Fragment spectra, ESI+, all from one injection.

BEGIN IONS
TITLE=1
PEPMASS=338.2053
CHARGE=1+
60.0449 6 C2H6NO+
69.0704 6 C5H9+
70.0656 70 C4H8N+
72.0812 21 C4H10N+
84.0448 7 C4H6NO+
84.0811 21 C5H10N+
86.0967 56 C5H12N+
102.0551 6 C4H8NO2+
110.0715 13 C5H8N3+
116.0708 14 C5H10NO2+
120.0810 28
129.1023 5 C6H13N2O+
130.0861 6 C6H12NO2+
134.0966 7 C9H12N+
136.0759 8 C8H10NO+
139.0504 6 C6H7N2O2+ loss of C9H22NNaO2
144.1021 8 C7H14NO2+ loss of C8H15N2NaO2
144.1386 12 C8H18NO+ loss of C7H11N2NaO3
154.0840 10 C6H13NNaO2+ loss of C9H16N2O2
173.1289 22 C8H17N2O2+ loss of C7H12NNaO2
191.1180 16
208.1091 5
217.1186 9 C9H17N2O4+ loss of C6H12NNa
225.1214 68 C9H18N2NaO3+ loss of C6H11NO
226.1254 6
233.1293 7 C13H17N2O2+ loss of C2H12NNaO2
255.0303 5
338.2053 100 C15H29N3NaO4+ precursor
END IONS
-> Likely formula C15H29N3O4 ([M+Na]+, ion C15H29N3NaO4+). Retention 2.3 min.

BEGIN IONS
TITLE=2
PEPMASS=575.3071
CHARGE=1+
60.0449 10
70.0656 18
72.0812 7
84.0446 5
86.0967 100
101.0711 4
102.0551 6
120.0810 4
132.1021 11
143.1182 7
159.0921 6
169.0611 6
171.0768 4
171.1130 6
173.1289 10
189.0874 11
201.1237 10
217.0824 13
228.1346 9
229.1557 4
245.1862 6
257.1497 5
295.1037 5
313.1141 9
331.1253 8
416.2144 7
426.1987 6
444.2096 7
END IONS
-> By mass alone: 159.0921 C10H11N2+, 102.0551 C4H8NO2+, 86.0967 C5H12N+, 72.0812 C4H10N+, 70.0656 C4H8N+, 60.0449 C2H6NO+. Possible markers: 86.0967 (leucine or isoleucine immonium), 70.0656 (proline immonium). Retention 2.3 min.

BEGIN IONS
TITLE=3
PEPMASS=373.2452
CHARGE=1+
70.0655 4 C4H8N+
83.0606 9 C4H7N2+
84.0446 11 C4H6NO+
86.0966 100 C5H12N+
87.0998 4
101.0711 5 C4H9N2O+
102.0551 2
129.0660 9 C5H9N2O2+
132.1021 57 C6H14NO2+
133.1055 2
141.0660 6 C6H9N2O2+
143.1180 2
157.1338 4 C8H17N2O+
169.1337 3
185.1287 4
189.1236 3
196.1447 34 C10H18N3O+ loss of C7H15NO4
197.1288 34 C10H17N2O2+ loss of C7H16N2O3
198.1319 3
214.1553 14 C10H20N3O2+ loss of C7H13NO3
215.1395 10 C10H19N2O3+ loss of C7H14N2O2
224.1397 12 C11H18N3O2+ loss of C6H15NO3
225.1238 6 C11H17N2O3+ loss of C6H16N2O2
242.1501 9 C11H20N3O3+ loss of C6H13NO2
243.1341 2
245.1860 3
355.2345 14 C17H31N4O4+ loss of H2O
356.2412 3
END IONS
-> Tentatively Gln-Leu-Ile, CCC(C)C(NC(=O)C(CC(C)C)NC(=O)C(N)CCC(N)=O)C(=O)O or a related isomer (C17H32N4O5, [M+H]+). Retention 2.2 min.

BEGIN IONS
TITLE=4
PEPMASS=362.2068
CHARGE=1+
70.0655 100 C4H8N+
71.0688 5
72.0811 21 C4H10N+
85.0398 5 C3H5N2O+
86.0966 23 C5H12N+
87.0999 4
104.0529 6
116.0707 8 C5H10NO2+
120.0809 25
129.1023 4 C6H13N2O+
132.0809 12 C9H10N+
169.1338 14 C9H17N2O+ loss of C10H11NO3
172.1157 5
187.0868 9 C11H11N2O+ loss of C8H17NO3
188.0710 8 C11H10NO2+ loss of C8H18N2O2
197.1287 8 C10H17N2O2+ loss of C9H11NO2
202.1270 5
215.1395 44 C10H19N2O3+ loss of C9H9NO
216.1137 11 C12H14N3O+ loss of C7H14O3
216.1427 5
217.1355 19
218.1382 5
244.1081 9 C13H14N3O2+ loss of C6H14O2
245.1305 9
263.1391 30 C14H19N2O3+ loss of C5H9NO
264.1423 5
318.1602 5
362.2086 10 C19H28N3O4+ precursor
END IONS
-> Likely formula C19H27N3O4 ([M+H]+, ion C19H28N3O4+). Retention 2.3 min.
Possible structures for C19H27N3O4 [M+H]+ (probability): 9% Pro-Phe-Val, CC(C)C(NC(=O)C(Cc1ccccc1)NC(=O)C1CCCN1)C(=O)O; 3% Phe-Pro-Val, CC(C)C(NC(=O)C1CCCN1C(=O)C(N)Cc1ccccc1)C(=O)O; 88% other

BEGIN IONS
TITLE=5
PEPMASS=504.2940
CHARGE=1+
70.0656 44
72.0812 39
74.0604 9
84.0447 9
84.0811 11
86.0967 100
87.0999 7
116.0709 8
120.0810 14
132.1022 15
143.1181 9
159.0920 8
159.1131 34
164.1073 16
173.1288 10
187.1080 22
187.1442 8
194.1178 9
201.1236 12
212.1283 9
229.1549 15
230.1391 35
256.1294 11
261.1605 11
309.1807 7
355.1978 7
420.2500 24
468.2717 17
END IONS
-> Mass differences fit 2 H2O to 468.2717. By mass alone: 159.0920 C10H11N2+, 116.0709 C5H10NO2+, 86.0967 C5H12N+, 84.0811 C5H10N+, 84.0447 C4H6NO+, 74.0604 C3H8NO+, 72.0812 C4H10N+, 70.0656 C4H8N+. Possible markers: 86.0967 (leucine or isoleucine immonium), 70.0656 (proline immonium). Retention 2.3 min.

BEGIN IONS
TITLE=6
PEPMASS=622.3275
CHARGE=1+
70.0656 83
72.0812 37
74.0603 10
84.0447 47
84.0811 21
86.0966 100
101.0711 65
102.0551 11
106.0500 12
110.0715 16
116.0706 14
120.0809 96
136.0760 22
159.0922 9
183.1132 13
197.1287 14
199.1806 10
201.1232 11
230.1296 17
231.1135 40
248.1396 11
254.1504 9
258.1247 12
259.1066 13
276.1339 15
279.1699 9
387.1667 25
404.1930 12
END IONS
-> By mass alone: 159.0922 C10H11N2+, 116.0706 C5H10NO2+, 106.0500 C3H8NO3+, 102.0551 C4H8NO2+, 101.0711 C4H9N2O+, 86.0966 C5H12N+, 84.0811 C5H10N+, 84.0447 C4H6NO+, 74.0603 C3H8NO+, 72.0812 C4H10N+, 70.0656 C4H8N+. Possible markers: 86.0966 (leucine or isoleucine immonium), 84.0811 (lysine or pipecolate immonium), 84.0447 (glutamate or glutamine fragment). Retention 2.3 min.

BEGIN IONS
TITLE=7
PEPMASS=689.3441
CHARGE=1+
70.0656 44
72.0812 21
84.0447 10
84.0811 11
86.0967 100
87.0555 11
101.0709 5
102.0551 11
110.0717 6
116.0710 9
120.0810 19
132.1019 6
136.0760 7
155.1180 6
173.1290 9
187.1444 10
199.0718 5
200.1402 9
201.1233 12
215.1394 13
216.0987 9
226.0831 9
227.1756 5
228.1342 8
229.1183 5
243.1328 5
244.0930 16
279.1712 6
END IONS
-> By mass alone: 116.0710 C5H10NO2+, 102.0551 C4H8NO2+, 101.0709 C4H9N2O+, 87.0555 C3H7N2O+, 86.0967 C5H12N+, 84.0811 C5H10N+, 84.0447 C4H6NO+, 72.0812 C4H10N+, 70.0656 C4H8N+. Possible markers: 70.0656 (proline immonium). Retention 2.3 min.

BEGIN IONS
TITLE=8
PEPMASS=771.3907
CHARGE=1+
70.0656 100 C4H8N+
71.0688 4
72.0812 7 C4H10N+
84.0447 4 C4H6NO+
86.0967 70 C5H12N+
99.0555 3
102.0551 5 C4H8NO2+
118.0864 17 C5H12NO2+
141.0661 7 C6H9N2O2+
158.0928 31 C6H12N3O2+
183.1129 10 C9H15N2O2+
186.0876 27 C7H12N3O3+
199.1079 51 C9H15N2O3+
200.1116 4
227.1031 56
228.1065 6
229.1187 24
240.1345 15 C11H18N3O3+
241.0826 4
247.1294 5
259.0923 4 C10H15N2O6+
281.1605 6
282.1437 7
299.1712 26
356.1458 22
357.1498 4
473.2249 53
474.2281 11
END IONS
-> Likely formula C33H54N8O13 ([M+H]+, ion C33H55N8O13+). Retention 2.3 min.

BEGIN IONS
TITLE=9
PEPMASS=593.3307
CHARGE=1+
70.0656 100 C4H8N+
72.0812 22 C4H10N+
84.0446 13 C4H6NO+
84.0810 12 C5H10N+
86.0967 71 C5H12N+
102.0553 11 C4H8NO2+
110.0715 16 C5H8N3+
116.0708 18 C5H10NO2+
120.0810 60
130.0498 6 C5H8NO3+
132.1023 9 C6H14NO2+
136.0759 22 C8H10NO+
147.0767 10 C5H11N2O3+
157.1340 23 C8H17N2O+
185.1287 18 C9H17N2O2+
199.1081 7 C9H15N2O3+
201.1236 8 C9H17N2O3+
215.1397 9
223.1562 10 C11H19N4O+
227.1033 14
229.1552 12 C11H21N2O3+
244.1296 17 C10H18N3O4+
251.1523 6 C15H20N2Na+
279.1707 11
337.1840 9
436.2178 13
480.2454 16
593.3286 52 C26H46N6NaO8+ precursor
END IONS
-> Ion formula probably C26H46N6NaO8+. Another ion of the same compound would help confirm this. Retention 2.2 min.

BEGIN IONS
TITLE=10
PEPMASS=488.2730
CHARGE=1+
70.0656 28 C4H8N+
72.0812 10 C4H10N+
84.0446 5 C4H6NO+
84.0811 5 C5H10N+
86.0966 100 C5H12N+
87.0999 5
102.0552 4 C4H8NO2+
116.0708 13 C5H10NO2+
120.0810 10
132.1021 7 C6H14NO2+
143.1181 10 C7H15N2O+
159.0919 4
169.0611 7 C7H9N2O3+
170.0603 7 C11H8NO+
171.1130 4
173.0559 18 C6H9N2O4+
198.0875 6 C8H12N3O3+
199.0717 5 C8H11N2O4+
200.1397 5 C9H18N3O2+
216.0980 4 C8H14N3O4+
226.0825 4 C9H12N3O4+
229.1552 4 C11H21N2O3+
244.0930 31 C9H14N3O5+
245.0768 5 C9H13N2O6+
245.1863 9 C12H25N2O3+
311.1713 6
329.1822 5 C14H25N4O5+ loss of C7H13NO3
357.1768 6 C15H25N4O6+ loss of C6H13NO2
END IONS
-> Ion formula probably C21H38N5O8+. Retention 2.3 min.

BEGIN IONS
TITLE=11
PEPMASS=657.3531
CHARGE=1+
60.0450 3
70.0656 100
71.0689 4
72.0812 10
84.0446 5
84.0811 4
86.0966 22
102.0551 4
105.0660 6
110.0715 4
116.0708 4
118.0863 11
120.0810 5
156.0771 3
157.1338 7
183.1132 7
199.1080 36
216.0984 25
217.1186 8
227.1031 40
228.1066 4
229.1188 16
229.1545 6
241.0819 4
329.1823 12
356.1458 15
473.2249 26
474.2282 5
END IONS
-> By mass alone: 118.0863 C5H12NO2+, 105.0660 C3H9N2O2+, 86.0966 C5H12N+, 72.0812 C4H10N+, 70.0656 C4H8N+. Possible markers: 86.0966 (leucine or isoleucine immonium), 70.0656 (proline immonium). Retention 2.2 min.

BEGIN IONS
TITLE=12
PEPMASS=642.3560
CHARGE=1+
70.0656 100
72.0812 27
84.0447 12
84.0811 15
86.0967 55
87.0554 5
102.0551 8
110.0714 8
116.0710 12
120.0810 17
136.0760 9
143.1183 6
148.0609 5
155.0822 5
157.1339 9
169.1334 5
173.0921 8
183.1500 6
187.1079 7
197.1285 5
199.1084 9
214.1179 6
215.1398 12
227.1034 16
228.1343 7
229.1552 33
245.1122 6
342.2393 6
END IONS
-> By mass alone: 173.0921 C7H13N2O3+, 143.1183 C7H15N2O+, 116.0710 C5H10NO2+, 102.0551 C4H8NO2+, 87.0554 C3H7N2O+, 86.0967 C5H12N+, 84.0811 C5H10N+, 84.0447 C4H6NO+, 72.0812 C4H10N+, 70.0656 C4H8N+. Possible markers: 86.0967 (leucine or isoleucine immonium), 84.0811 (lysine or pipecolate immonium), 70.0656 (proline immonium). Retention 2.2 min.

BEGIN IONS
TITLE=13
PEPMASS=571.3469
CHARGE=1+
70.0656 62 C4H8N+
72.0812 16 C4H10N+
84.0446 3
86.0967 14 C5H12N+
102.0552 3
116.0708 3
120.0810 7
127.0868 3
130.0501 3
136.0760 3
143.1181 33 C7H15N2O+
145.0974 7 C6H13N2O2+
155.0817 4
171.1131 40 C8H15N2O2+
173.0925 15 C7H13N2O3+
181.0975 4
197.1287 4
199.1078 3
224.1399 3
229.1551 100 C11H21N2O3+
230.1585 11
234.1239 4 C12H16N3O2+
242.1502 15 C11H20N3O3+
272.1606 4
298.1756 5 C14H24N3O4+
325.1871 4
330.2026 5 C15H28N3O5+
343.1982 14 C15H27N4O5+
END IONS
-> Likely formula C26H46N6O8 ([M+H]+, ion C26H47N6O8+). Retention 2.2 min.

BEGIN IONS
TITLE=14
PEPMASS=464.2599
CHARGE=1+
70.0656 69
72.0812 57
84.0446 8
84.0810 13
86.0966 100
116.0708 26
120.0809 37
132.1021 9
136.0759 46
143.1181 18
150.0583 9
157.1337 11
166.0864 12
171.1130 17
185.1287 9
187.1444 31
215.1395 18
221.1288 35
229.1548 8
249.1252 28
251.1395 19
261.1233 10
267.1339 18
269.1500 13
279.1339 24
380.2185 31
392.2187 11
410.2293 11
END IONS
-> Mass differences fit 3 H2O to 410.2293. By mass alone: 116.0708 C5H10NO2+, 86.0966 C5H12N+, 84.0810 C5H10N+, 84.0446 C4H6NO+, 72.0812 C4H10N+, 70.0656 C4H8N+. Possible markers: 86.0966 (leucine or isoleucine immonium), 70.0656 (proline immonium). Retention 2.2 min.

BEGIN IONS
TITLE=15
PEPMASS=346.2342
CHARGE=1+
56.0500 3
69.0703 2
70.0656 11 C4H8N+
72.0812 5 C4H10N+
74.0604 17 C3H8NO+
84.0447 3
84.0810 3
86.0966 92 C5H12N+
87.0999 12
101.0711 11 C4H9N2O+
120.0809 2
132.1021 8 C6H14NO2+
142.1229 13 C8H16NO+
143.1176 5 C7H15N2O+
152.1072 3
169.1338 4
186.1689 2
187.1444 100 C9H19N2O2+ loss of C7H13NO3
188.0923 3
188.1479 10
197.1286 3
199.1808 4 C11H23N2O+ loss of C5H9NO4
200.1842 6
215.1395 38 C10H19N2O3+ loss of C6H13NO2
216.1430 5
228.1792 3
233.1499 15 C10H21N2O4+ loss of C6H11NO
245.1860 2
END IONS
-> Tentatively Thr-Leu-Ile, CCC(C)C(NC(=O)C(CC(C)C)NC(=O)C(N)C(C)O)C(=O)O or a related isomer (C16H31N3O5, [M+H]+). Class: Polypeptides. Retention 2.3 min.
Possible structures for C16H31N3O5 [M+H]+ (probability): 13% Thr-Ile-Ile, CCC(C)C(NC(=O)C(NC(=O)C(N)C(C)O)C(C)CC)C(=O)O; 7% Thr-Ile-Leu, CCC(C)C(NC(=O)C(N)C(C)O)C(=O)NC(CC(C)C)C(=O)O; 5% Thr-Leu-Ile, CCC(C)C(NC(=O)C(CC(C)C)NC(=O)C(N)C(C)O)C(=O)O; 75% other

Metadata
Species: Mus musculus
MS platform: QExactive
Material: feces
Time: 1 week
Strain: DBA/2J
Dataset: Mouse Paroxetine administration
Keywords: fecal metabolome, paroxetine, mouse
Accession: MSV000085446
